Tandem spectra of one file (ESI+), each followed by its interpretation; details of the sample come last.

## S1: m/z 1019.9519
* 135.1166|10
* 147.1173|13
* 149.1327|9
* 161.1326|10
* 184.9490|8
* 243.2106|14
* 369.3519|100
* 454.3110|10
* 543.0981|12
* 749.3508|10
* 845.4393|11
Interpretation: By mass alone: 161.1326 C12H17+, 149.1327 C11H17+, 147.1173 C11H15+, 135.1166 C10H15+. No confident formula. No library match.

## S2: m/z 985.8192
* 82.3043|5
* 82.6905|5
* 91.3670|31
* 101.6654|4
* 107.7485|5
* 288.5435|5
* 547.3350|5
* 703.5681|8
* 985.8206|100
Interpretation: The ion is C63H110NaO6+. This ion alone may not settle the call.

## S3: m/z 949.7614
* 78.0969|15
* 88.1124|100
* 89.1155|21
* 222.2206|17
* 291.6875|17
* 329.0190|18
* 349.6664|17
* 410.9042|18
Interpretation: The ion is C59H106KO6+. This ion alone may not settle the call. Some main peaks are unassigned, so the spectrum may be mixed.

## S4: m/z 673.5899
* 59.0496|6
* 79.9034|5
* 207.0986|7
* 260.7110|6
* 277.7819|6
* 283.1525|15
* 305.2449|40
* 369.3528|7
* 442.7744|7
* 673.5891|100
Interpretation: A weak lead: CE 18:1, C45H78O2, [M+Na]+. Estimated probability 0.59.
Peak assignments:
59.0496: C3H7O+
305.2449: C18H34NaO2+
369.3528: C27H45+
673.5891: C45H78NaO2+ precursor

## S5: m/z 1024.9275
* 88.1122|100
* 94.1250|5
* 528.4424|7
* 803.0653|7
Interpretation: Tentative composition C66H122NO6+. Class: Glycerolipids. Estimated probability 0.81.

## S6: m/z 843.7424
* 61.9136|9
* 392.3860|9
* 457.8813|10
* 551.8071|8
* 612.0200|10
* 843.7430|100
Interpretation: The ion is C52H100NaO6+. This ion alone may not settle the call.

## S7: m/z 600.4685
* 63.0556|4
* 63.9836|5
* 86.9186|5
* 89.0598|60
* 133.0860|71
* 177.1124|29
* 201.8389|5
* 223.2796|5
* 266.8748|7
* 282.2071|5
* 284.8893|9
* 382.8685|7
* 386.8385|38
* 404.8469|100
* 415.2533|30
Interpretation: [M+NH4]+ of C30H62O10; probably Polidocanol, CCCCCCCCCCCCOCCOCCOCCOCCOCCOCCOCCOCCOCCO or a near isomer. Class: Organooxygen compounds. Estimated probability 0.88.
Peak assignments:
89.0598: C4H9O2+
133.0860: C6H13O3+
177.1124: C8H17O4+
282.2071: C16H28NO3+
415.2533: C18H39O10+
Possible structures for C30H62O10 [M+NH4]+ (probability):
0.88 Polidocanol, CCCCCCCCCCCCOCCOCCOCCOCCOCCOCCOCCOCCOCCO
0.12 something else

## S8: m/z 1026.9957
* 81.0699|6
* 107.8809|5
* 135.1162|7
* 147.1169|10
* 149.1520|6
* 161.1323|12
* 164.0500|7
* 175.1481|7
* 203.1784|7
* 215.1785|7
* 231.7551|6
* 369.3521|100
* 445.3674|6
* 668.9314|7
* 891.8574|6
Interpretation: By mass alone: 161.1323 C12H17+, 147.1169 C11H15+, 135.1162 C10H15+, 81.0699 C6H9+. No confident formula. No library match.

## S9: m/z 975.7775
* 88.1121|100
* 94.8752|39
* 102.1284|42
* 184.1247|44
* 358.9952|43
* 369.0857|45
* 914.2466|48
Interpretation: The ion is C61H108KO6+. This ion alone may not settle the call. Some main peaks are unassigned, so the spectrum may be mixed.

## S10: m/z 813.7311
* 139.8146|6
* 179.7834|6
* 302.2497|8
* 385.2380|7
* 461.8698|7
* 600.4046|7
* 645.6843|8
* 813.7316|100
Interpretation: Tentative composition C51H98NaO5+. This ion alone may not settle the call.

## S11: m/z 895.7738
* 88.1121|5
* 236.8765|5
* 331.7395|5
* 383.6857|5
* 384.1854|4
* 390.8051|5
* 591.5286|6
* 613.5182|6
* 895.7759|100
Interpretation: The ion is C56H104NaO6+. This ion alone may not settle the call.

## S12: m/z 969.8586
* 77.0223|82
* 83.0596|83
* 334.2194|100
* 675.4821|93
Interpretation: The ion is C61H113N2O6+. This ion alone may not settle the call.

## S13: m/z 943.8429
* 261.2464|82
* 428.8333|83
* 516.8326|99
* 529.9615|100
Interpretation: Tentative composition C59H111N2O6+. This ion alone may not settle the call. Some main peaks are unassigned, so the spectrum may be mixed.

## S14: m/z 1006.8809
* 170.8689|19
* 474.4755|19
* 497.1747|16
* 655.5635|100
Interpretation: C65H116NO6+; most likely C65H112O6 as [M+NH4]+. No structure assigned. Class: Glycerolipids. Estimated probability 0.89.
Peak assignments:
655.5635: C43H75O4+

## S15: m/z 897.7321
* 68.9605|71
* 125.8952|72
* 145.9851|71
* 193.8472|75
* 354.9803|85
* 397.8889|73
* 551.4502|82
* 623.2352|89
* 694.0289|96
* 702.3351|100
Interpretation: The ion is C55H102KO6+. This ion alone may not settle the call. Some main peaks are unassigned, so the spectrum may be mixed.

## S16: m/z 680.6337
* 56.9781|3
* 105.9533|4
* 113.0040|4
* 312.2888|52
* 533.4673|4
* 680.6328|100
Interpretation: Candidate ion formulas, none certain: C46H82NO2+ (47% of fragment height). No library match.

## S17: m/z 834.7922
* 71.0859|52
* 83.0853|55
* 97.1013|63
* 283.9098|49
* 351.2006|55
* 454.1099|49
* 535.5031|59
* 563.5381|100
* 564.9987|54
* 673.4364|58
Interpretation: Tentative composition C53H104NO5+.

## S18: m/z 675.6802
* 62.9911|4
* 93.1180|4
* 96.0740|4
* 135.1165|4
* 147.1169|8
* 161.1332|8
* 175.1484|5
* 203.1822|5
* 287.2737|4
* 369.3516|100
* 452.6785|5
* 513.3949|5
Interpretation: Candidate ion formulas, none certain: C49H87+ (64% of fragment height); C44H87N2O2+ (64% of fragment height). Top candidate: [M+H]+ of C49H86. Under C49H87+: peaks explained: 369.3516 C27H45+, 175.1484 C13H19+, 161.1332 C12H17+, 147.1169 C11H15+, 135.1165 C10H15+. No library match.

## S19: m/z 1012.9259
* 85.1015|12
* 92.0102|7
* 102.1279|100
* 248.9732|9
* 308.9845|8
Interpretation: Tentative composition C65H122NO6+. Estimated probability 0.68.
Peak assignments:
85.1015: C6H13+

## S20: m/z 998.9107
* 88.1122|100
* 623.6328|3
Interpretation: Tentative composition C64H120NO6+. Class: Glycerolipids. Estimated probability 0.81.

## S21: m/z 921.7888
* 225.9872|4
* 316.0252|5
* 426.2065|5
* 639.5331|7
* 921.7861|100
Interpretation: The ion is C58H106NaO6+. This ion alone may not settle the call.

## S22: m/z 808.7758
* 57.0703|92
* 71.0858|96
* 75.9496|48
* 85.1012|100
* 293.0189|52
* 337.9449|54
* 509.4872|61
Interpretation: Tentative composition C51H102NO5+. Estimated probability 0.81.
Peak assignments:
57.0703: C4H9+
71.0858: C5H11+
85.1012: C6H13+
Possible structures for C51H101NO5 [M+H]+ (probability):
0.11 CCCCCCCCC(CCCCCC)C(=O)OCCCCCCCN(CCCCCO)CCCCCCCOC(=O)C(CCCCCC)CCCCCCCC
0.05 CCCCCCCCCCCCCCCC(=O)OCCCCCCC(O)(CCCCCCOC(=O)CCCCCCCCCCCCCCC)CCCCN(C)C
0.84 something else

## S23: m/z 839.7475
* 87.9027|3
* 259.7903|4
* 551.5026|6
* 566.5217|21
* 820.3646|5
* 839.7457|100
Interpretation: The ion is C53H100NaO5+. This ion alone may not settle the call.

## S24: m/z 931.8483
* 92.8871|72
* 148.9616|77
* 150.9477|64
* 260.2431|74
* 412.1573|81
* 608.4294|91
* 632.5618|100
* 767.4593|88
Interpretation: Tentative composition C58H111N2O6+. This ion alone may not settle the call. Some main peaks are unassigned, so the spectrum may be mixed.

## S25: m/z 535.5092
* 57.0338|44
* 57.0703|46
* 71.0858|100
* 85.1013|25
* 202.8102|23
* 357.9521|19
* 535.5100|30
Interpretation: Candidate ion formulas, none certain: C35H67O3+ (76% of fragment height). Under C35H67O3+: fragments: 85.1013 C6H13+, 71.0858 C5H11+, 57.0703 C4H9+, 57.0338 C3H5O+. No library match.

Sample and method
Source: Homo sapiens
Instrument: Thermo Q Exactive Orbitrap
Strain: LNCaP AI
Extract: butanol-methanol (1:1)
Material: LNCaP AI cells
Method: positive polarity, reversed-phase C18
Sample: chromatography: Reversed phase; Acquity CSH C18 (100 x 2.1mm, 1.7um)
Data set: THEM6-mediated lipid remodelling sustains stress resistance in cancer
